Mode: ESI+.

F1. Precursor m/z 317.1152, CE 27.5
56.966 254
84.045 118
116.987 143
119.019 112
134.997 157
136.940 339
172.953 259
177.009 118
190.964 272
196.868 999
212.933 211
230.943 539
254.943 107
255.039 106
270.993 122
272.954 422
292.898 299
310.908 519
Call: Likely metal adduct ion.

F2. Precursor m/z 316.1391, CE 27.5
69.034 45 C4H5O+
70.066 32
81.071 39
85.029 89 C4H5O2+
86.097 78 C5H12N+
91.055 61 C7H7+
97.029 39
108.081 316 C7H10N+
116.071 58 C5H10NO2+
124.076 209 C7H10NO+
136.076 152 C8H10NO+
154.086 999 C8H12NO2+
Call: Likely formula C14H21NO7 ([M+H]+, ion C14H22NO7+). Class: Organooxygen compounds.

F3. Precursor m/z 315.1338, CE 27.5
91.055 84 C7H7+
104.050 105 C7H6N+
107.050 79 C7H7O+
119.073 77 C8H9N+•
122.060 81 C7H8NO+
124.076 105 C7H10NO+
147.068 94 C9H9NO+•
168.066 211 C8H10NO3+
180.066 182 C9H10NO3+
192.066 375 C10H10NO3+
213.103 122 C13H13N2O+
227.118 88 C14H15N2O+
241.097 362 C14H13N2O2+
255.114 175 C15H15N2O2+
273.124 99 C15H17N2O3+
287.139 159 C16H19N2O3+
300.111 272 C16H16N2O4+•
315.134 999 C17H19N2O4+ precursor
Call: Ion formula probably C17H19N2O4+. This spectrum alone may not be enough to confirm it.
Ranked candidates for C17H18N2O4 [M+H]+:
DMCM, CCc1c(C(=O)OC)ncc2[nH]c3cc(OC)c(OC)cc3c12 (0.11)
none of these (0.89)

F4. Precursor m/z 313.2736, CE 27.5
55.055 103 C4H7+
57.034 259 C3H5O+
57.071 734 C4H9+
67.055 133 C5H7+
69.071 124 C5H9+
71.086 477 C5H11+
81.071 204 C6H9+
83.086 167 C6H11+
85.102 236 C6H13+
89.060 35
95.086 280 C7H11+
97.102 61 C7H13+
103.076 29
109.101 114 C8H13+
123.117 72 C9H15+
239.237 52 C16H31O+
257.247 80 C16H33O2+
313.274 999 C19H37O3+ precursor
Call: Probably MG 16:0, C19H38O4, as [M+H-H2O]+.

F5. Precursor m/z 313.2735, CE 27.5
55.055 106 C4H7+
57.034 275 C3H5O+
57.071 795 C4H9+
67.055 161 C5H7+
69.071 146 C5H9+
71.086 551 C5H11+
81.071 209 C6H9+
83.086 174 C6H11+
85.102 284 C6H13+
89.060 41
95.086 339 C7H11+
97.102 86 C7H13+
103.076 39 C5H11O2+
109.102 144 C8H13+
123.117 61 C9H15+
239.237 41 C16H31O+
257.248 80 C16H33O2+
313.274 999 C19H37O3+ precursor
Call: Probably MG 16:0, C19H38O4, as [M+H-H2O]+.

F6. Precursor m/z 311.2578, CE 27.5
55.055 781 C4H7+
57.034 305 C3H5O+
57.071 377 C4H9+
67.055 101 C5H7+
69.071 851 C5H9+
71.086 211 C5H11+
79.055 88 C6H7+
81.071 145 C6H9+
83.086 665 C6H11+
85.102 95 C6H13+
93.071 82 C7H9+
95.086 128 C7H11+
97.065 81 C6H9O+
97.102 509 C7H13+
111.117 156 C8H15+
121.101 90 C9H13+
135.117 63 C10H15+
311.258 999 C19H35O3+ precursor
Call: Tentatively the lipid MG 16:1 (C19H36O4, [M+H-H2O]+).

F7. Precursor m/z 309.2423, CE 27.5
55.055 505 C4H7+
67.055 983 C5H7+
69.071 501 C5H9+
71.086 326 C5H11+
79.055 650 C6H7+
81.034 309 C5H5O+
81.071 999 C6H9+
91.055 496 C7H7+
93.070 702 C7H9+
95.050 341 C6H7O+
95.086 828 C7H11+
99.081 286 C6H11O+
105.070 414 C8H9+
107.086 423 C8H11+
123.081 313 C8H11O+
135.117 283 C10H15+
151.112 350 C10H15O+
277.216 754 C18H29O2+
Call: Tentatively the lipid FA 18:3;O methyl ester (C19H32O3, [M+H]+).

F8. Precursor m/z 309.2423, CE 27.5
55.019 209 C3H3O+
55.055 255 C4H7+
67.055 636 C5H7+
69.071 600 C5H9+
79.055 485 C6H7+
81.034 207 C5H5O+
81.071 999 C6H9+
91.055 204 C7H7+
93.070 464 C7H9+
95.050 210 C6H7O+
95.086 855 C7H11+
97.065 194 C6H9O+
105.070 222 C8H9+
107.086 343 C8H11+
123.081 725 C8H11O+
135.117 381 C10H15+
277.216 658 C18H29O2+
309.243 272 C19H33O3+ precursor
Call: Likely formula C19H32O3 ([M+H]+, ion C19H33O3+).

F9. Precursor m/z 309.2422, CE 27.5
55.055 357 C4H7+
67.055 525 C5H7+
69.071 286 C5H9+
79.055 410 C6H7+
81.071 610 C6H9+
83.050 214 C5H7O+
91.055 341 C7H7+
93.070 521 C7H9+
95.050 415 C6H7O+
95.086 479 C7H11+
99.081 199 C6H11O+
105.070 267 C8H9+
107.086 261 C8H11+
119.086 268 C9H11+
121.101 200 C9H13+
133.101 234 C10H13+
277.216 999 C18H29O2+
309.241 324 C19H33O3+ precursor
Call: Tentatively the lipid FA 18:3;O methyl ester (C19H32O3, [M+H]+).

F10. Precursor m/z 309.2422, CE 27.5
53.039 263 C4H5+
55.055 398 C4H7+
67.055 798 C5H7+
69.071 528 C5H9+
79.055 483 C6H7+
81.034 953 C5H5O+
81.070 667 C6H9+
83.050 225 C5H7O+
91.055 258 C7H7+
93.070 653 C7H9+
95.050 461 C6H7O+
95.086 273 C7H11+
105.070 281 C8H9+
107.086 371 C8H11+
109.101 223 C8H13+
125.096 225 C8H13O+
151.112 622 C10H15O+
277.216 999 C18H29O2+
Call: Tentatively the lipid FA 18:3;O methyl ester (C19H32O3, [M+H]+).

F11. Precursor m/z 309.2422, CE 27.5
55.055 193 C4H7+
67.055 542 C5H7+
69.071 172 C5H9+
71.086 608 C5H11+
79.055 500 C6H7+
81.071 492 C6H9+
91.055 365 C7H7+
93.070 721 C7H9+
95.086 383 C7H11+
99.081 454 C6H11O+
105.070 219 C8H9+
107.086 384 C8H11+
121.101 274 C9H13+
133.101 164 C10H13+
135.117 410 C10H15+
151.112 229 C10H15O+
179.143 999 C12H19O+
277.216 455 C18H29O2+
Call: Tentatively the lipid FA 18:3;O methyl ester (C19H32O3, [M+H]+).

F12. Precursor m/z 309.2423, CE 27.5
55.055 354 C4H7+
67.055 591 C5H7+
69.071 281 C5H9+
71.086 246 C5H11+
79.055 460 C6H7+
81.071 601 C6H9+
91.055 333 C7H7+
93.070 497 C7H9+
95.050 392 C6H7O+
95.086 420 C7H11+
99.081 191 C6H11O+
105.070 257 C8H9+
107.086 249 C8H11+
121.102 231 C9H13+
133.101 218 C10H13+
147.117 192 C11H15+
277.216 999 C18H29O2+
309.242 242 C19H33O3+ precursor
Call: Tentatively the lipid FA 18:3;O methyl ester (C19H32O3, [M+H]+).

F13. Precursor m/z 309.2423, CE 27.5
55.019 371 C3H3O+
55.055 469 C4H7+
67.055 999 C5H7+
69.071 491 C5H9+
79.055 629 C6H7+
81.071 812 C6H9+
91.054 434 C7H7+
93.070 736 C7H9+
95.086 642 C7H11+
97.065 296 C6H9O+
105.070 303 C8H9+
107.086 542 C8H11+
119.086 420 C9H11+
121.101 340 C9H13+
125.096 319 C8H13O+
135.117 284 C10H15+
149.132 291 C11H17+
277.216 553 C18H29O2+
Call: Tentatively the lipid FA 18:3;O methyl ester (C19H32O3, [M+H]+).

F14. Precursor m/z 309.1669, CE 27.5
55.055 58 C4H7+
67.055 58 C5H7+
69.071 49 C5H9+
79.055 108 C6H7+
81.071 90 C6H9+
83.086 28 C6H11+
91.055 46 C7H7+
93.071 120 C7H9+
95.050 40 C6H7O+
95.086 63 C7H11+
97.102 31 C7H13+
105.070 29 C8H9+
107.086 25 C8H11+
109.102 34 C8H13+
119.086 25 C9H11+
121.102 45 C9H13+
189.091 27 C12H13O2+
309.167 999 C15H26NaO5+ precursor
Call: Ion formula probably C15H26NaO5+.

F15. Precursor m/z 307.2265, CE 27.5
55.055 445 C4H7+
67.055 334 C5H7+
69.071 170 C5H9+
79.055 591 C6H7+
81.071 324 C6H9+
91.055 342 C7H7+
93.071 323 C7H9+
97.102 280 C7H13+
105.070 355 C8H9+
107.086 999 C8H11+
119.086 185 C9H11+
125.096 355 C8H13O+
133.101 189 C10H13+
145.101 214 C11H13+
147.117 183 C11H15+
149.096 330 C10H13O+
203.128 227
275.201 704 C18H27O2+
Call: Tentatively the lipid FA 18:4;O methyl ester (C19H30O3, [M+H]+).

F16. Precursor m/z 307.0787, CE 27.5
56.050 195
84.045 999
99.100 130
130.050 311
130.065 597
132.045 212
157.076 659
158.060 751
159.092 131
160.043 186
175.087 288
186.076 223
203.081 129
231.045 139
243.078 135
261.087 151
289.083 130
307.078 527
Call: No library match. No confident formula. Low-mass fragments fit 159.092 C10H11N2+, 157.076 C10H9N2+, 130.065 C9H8N+, 130.050 C5H8NO3+. Often a marker: 130.065 (indole methylene); isomers are possible.

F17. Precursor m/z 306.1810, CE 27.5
55.055 47 C4H7+
58.066 149 C3H8N+
72.082 76 C4H10N+
73.066 69 C4H9O+
79.055 39
85.029 39
106.066 999 C7H8N+
116.071 298 C5H10NO2+
134.060 84 C8H8NO+
176.143 95 C12H18N+
191.118 52 C11H15N2O+
234.124 111 C12H16N3O2+
Call: Ion formula probably C16H24N3O3+.

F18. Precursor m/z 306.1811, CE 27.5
55.055 87 C4H7+
58.066 214 C3H8N+
72.082 148 C4H10N+
73.066 123 C4H9O+
106.066 999 C7H8N+
116.071 500 C5H10NO2+
192.077 42 C9H10N3O2+
234.124 136 C12H16N3O2+
Call: Ion formula probably C16H24N3O3+.

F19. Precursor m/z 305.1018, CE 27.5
111.044 38
119.049 49 C8H7O+
122.037 31
137.060 588 C8H9O2+
139.039 999 C7H7O3+
147.044 226 C9H7O2+
175.076 44 C11H11O2+
179.070 40 C10H11O3+
221.081 38
Call: Tentatively Symplocosidin, COc1cc(C2Oc3cc(O)cc(O)c3CC2O)ccc1O (C16H16O6, [M+H]+). Class: Flavonoids.
Ranked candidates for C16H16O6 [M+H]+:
Symplocosidin, COc1cc(C2Oc3cc(O)cc(O)c3CC2O)ccc1O (0.57)
4'-O-Methylcatechin, COc1ccc(C2Oc3cc(O)cc(O)c3CC2O)cc1O (0.10)
none of these (0.33)

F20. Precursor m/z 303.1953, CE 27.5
55.055 600 C4H7+
67.055 211 C5H7+
79.055 323 C6H7+
81.071 247 C6H9+
83.086 236 C6H11+
91.055 228 C7H7+
93.070 149 C7H9+
97.102 490 C7H13+
107.086 263 C8H11+
117.070 659 C9H9+
119.086 219 C9H11+
125.096 488 C8H13O+
135.081 154 C9H11O+
145.065 999 C10H9O+
161.096 151 C11H13O+
203.128 368
271.169 989 C18H23O2+
303.196 611 C19H27O3+ precursor
Call: Likely formula C19H26O3 ([M+H]+, ion C19H27O3+).

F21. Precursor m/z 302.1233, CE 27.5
67.055 398 C5H7+
69.034 195 C4H5O+
69.071 86 C5H9+
70.041 72
81.034 73 C5H5O+
85.029 489 C4H5O2+
95.050 680 C6H7O+
97.029 393 C5H5O2+
103.039 53 C4H7O3+
109.029 96 C6H5O2+
112.076 399 C6H10NO+
127.039 82 C6H7O3+
140.071 999 C7H10NO2+
154.086 92 C8H12NO2+
182.081 731 C9H12NO3+
199.017 120
206.081 149 C11H12NO3+
248.092 121 C13H14NO4+
Call: Likely formula C13H19NO7 ([M+H]+, ion C13H20NO7+).
Ranked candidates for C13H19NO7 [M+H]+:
CCC1=C(C)C(=O)N(C2OC(CO)C(O)C(O)C2O)C1=O (0.39)
none of these (0.61)

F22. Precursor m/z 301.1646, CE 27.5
57.034 368 C3H5O+
67.055 824 C5H7+
69.034 574 C4H5O+
79.055 999 C6H7+
81.071 654 C6H9+
83.050 364 C5H7O+
91.055 505 C7H7+
93.070 872 C7H9+
95.086 387 C7H11+
107.050 564 C7H7O+
107.086 404 C8H11+
111.044 419 C6H7O2+
121.101 899 C9H13+
135.117 514 C10H15+
145.101 630 C11H13+
163.112 688 C11H15O+
283.883 522
301.164 562 C15H25O6+ precursor
Call: Ion formula probably C15H25O6+.

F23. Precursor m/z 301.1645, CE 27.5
67.055 739 C5H7+
69.034 811 C4H5O+
79.055 999 C6H7+
81.071 872 C6H9+
91.055 734 C7H7+
93.071 960 C7H9+
105.070 534 C8H9+
107.050 826 C7H7O+
107.086 537 C8H11+
119.086 509 C9H11+
121.101 874 C9H13+
135.117 586 C10H15+
137.060 815 C8H9O2+
145.101 746 C11H13+
163.112 714 C11H15O+
177.091 807
191.034 475
272.079 519
Call: Likely formula C15H24O6 ([M+H]+, ion C15H25O6+).

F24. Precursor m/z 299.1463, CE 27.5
55.055 75 C4H7+
56.966 64
67.055 56 C5H7+
79.055 67 C6H7+
81.034 51 C5H5O+
81.071 62 C6H9+
91.055 59 C7H7+
93.070 54 C7H9+
95.086 52 C7H11+
105.070 48 C8H9+
107.049 49 C7H7O+
107.086 48 C8H11+
119.086 46 C9H11+
135.044 102 C8H7O2+
209.095 48
209.115 999 C10H18NaO3+
285.101 58
299.148 62 C13H24NaO6+ precursor
Call: Likely formula C13H24O6 ([M+Na]+, ion C13H24NaO6+).

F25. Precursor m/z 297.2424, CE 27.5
55.055 790 C4H7+
67.055 922 C5H7+
69.071 726 C5H9+
79.055 460 C6H7+
81.071 999 C6H9+
83.086 397 C6H11+
93.070 481 C7H9+
95.086 674 C7H11+
97.102 529 C7H13+
107.086 468 C8H11+
109.101 506 C8H13+
121.102 184 C9H13+
123.117 171 C9H15+
125.096 360 C8H13O+
135.117 282 C10H15+
261.221 260 C18H29O+
266.126 282
279.232 454 C18H31O2+
Call: Tentatively the lipid FA 18:1;O2 (C18H34O4, [M+H-H2O]+).

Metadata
Source given for the study: Artocarpus heterophyllus
Instrument: Q Exactive
Title: Reference metabolome of Artocarpus heterophyllus, several tissues, redundant spectra removed
